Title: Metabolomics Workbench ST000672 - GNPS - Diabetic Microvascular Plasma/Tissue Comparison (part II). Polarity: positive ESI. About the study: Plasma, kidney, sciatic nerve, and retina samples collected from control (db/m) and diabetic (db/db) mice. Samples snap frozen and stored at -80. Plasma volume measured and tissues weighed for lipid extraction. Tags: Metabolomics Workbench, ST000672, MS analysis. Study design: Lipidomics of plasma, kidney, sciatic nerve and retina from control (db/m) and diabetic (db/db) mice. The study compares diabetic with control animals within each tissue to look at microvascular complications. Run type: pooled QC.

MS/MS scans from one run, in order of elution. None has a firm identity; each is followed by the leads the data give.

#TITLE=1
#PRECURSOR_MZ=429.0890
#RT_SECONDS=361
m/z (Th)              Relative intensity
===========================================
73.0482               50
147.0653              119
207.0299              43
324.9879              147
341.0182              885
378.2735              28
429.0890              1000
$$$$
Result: Reads as siloxane background ion. Confidence 0.95.

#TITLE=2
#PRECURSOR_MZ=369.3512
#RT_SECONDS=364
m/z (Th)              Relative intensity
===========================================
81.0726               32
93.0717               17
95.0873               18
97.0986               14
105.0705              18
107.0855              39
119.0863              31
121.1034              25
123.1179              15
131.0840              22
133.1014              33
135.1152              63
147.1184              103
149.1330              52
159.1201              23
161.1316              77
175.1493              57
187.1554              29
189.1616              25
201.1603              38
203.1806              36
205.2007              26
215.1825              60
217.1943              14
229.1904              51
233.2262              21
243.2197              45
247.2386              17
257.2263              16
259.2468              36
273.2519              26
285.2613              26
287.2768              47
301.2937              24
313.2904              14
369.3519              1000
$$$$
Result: Ion formula C27H45+; adduct and structure open.

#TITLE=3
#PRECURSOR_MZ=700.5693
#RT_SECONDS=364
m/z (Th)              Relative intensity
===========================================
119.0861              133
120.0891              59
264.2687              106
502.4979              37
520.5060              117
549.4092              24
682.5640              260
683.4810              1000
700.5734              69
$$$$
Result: Tentative composition C40H78NO8+. A better scan would help confirm this.

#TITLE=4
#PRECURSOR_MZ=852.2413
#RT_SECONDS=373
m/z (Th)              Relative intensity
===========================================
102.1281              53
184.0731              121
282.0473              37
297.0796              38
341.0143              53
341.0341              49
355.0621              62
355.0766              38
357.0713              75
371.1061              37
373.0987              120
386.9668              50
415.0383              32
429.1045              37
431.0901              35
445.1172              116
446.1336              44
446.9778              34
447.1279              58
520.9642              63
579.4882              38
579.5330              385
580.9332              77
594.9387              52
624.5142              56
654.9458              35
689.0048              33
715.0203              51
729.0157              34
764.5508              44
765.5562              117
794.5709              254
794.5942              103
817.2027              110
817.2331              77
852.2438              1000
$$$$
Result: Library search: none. No formula scored well. Neutral losses: H2O + NH3 to 817.2027. Low-mass fragments fit 102.1281 C6H16N+.

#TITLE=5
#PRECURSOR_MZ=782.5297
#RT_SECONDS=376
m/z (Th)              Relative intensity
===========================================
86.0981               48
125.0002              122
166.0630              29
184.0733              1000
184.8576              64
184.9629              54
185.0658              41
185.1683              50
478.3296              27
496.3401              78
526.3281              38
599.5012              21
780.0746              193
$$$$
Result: Tentative composition C43H77NO9P+.
Peak formulas, by exact mass: 125.0002: C2H6O4P+; 184.0733: C5H15NO4P+; 496.3401: C24H51NO7P+

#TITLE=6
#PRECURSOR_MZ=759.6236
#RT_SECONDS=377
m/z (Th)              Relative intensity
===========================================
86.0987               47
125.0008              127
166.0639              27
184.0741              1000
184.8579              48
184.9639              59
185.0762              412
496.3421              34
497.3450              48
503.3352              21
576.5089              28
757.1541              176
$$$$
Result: Tentatively the lipid SM 37:3;O2 (C42H81N2O6P, [M+NH4]+). What was isolated is the M+1 isotope of that ion. Confidence 0.67.

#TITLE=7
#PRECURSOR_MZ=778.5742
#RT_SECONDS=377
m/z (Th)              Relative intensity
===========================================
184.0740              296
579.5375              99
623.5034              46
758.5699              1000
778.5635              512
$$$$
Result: Tentative composition C45H81NO7P+. A better scan would help confirm this. Much of the strong signal is not assigned to this ion.

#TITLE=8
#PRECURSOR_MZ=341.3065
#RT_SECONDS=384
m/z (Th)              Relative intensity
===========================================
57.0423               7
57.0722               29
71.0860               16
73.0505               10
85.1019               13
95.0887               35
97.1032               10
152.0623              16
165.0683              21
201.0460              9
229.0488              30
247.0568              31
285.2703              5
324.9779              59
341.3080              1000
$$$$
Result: Ion formula C21H41O3+; adduct and structure open. A better scan would help confirm this.
